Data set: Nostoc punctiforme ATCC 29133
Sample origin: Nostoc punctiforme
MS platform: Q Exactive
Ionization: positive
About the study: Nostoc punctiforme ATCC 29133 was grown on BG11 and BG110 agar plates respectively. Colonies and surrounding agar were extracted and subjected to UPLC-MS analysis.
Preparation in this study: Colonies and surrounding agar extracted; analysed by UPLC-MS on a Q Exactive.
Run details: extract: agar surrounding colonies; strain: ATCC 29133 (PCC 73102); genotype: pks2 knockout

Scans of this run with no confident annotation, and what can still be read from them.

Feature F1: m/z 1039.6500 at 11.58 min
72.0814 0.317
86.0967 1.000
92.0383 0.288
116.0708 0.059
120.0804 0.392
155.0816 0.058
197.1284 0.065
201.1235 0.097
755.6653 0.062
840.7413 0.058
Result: Fragments with one fitting formula: 155.0816 C7H11N2O2+, 120.0804 C8H10N+, 116.0708 C5H10NO2+, 86.0967 C5H12N+, 72.0814 C4H10N+. Possible markers: 120.0804 (phenylalanine immonium), 86.0967 (leucine or isoleucine immonium). Formula: undetermined. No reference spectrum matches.

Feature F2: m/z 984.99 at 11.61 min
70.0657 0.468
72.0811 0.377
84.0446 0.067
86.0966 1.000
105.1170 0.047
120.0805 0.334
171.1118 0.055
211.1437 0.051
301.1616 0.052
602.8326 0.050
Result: Fragments with one fitting formula: 120.0805 C8H10N+, 86.0966 C5H12N+, 84.0446 C4H6NO+, 72.0811 C4H10N+, 70.0657 C4H8N+. Possible markers: 120.0805 (phenylalanine immonium), 86.0966 (leucine or isoleucine immonium), 70.0657 (proline immonium). Formula: undetermined. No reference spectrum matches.

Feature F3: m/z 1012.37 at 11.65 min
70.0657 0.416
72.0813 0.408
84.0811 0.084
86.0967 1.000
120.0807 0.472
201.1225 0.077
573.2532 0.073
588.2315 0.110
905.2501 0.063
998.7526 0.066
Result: Fragments with one fitting formula: 120.0807 C8H10N+, 86.0967 C5H12N+, 84.0811 C5H10N+, 72.0813 C4H10N+, 70.0657 C4H8N+. Possible markers: 120.0807 (phenylalanine immonium), 86.0967 (leucine or isoleucine immonium), 70.0657 (proline immonium). Formula: undetermined. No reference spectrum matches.
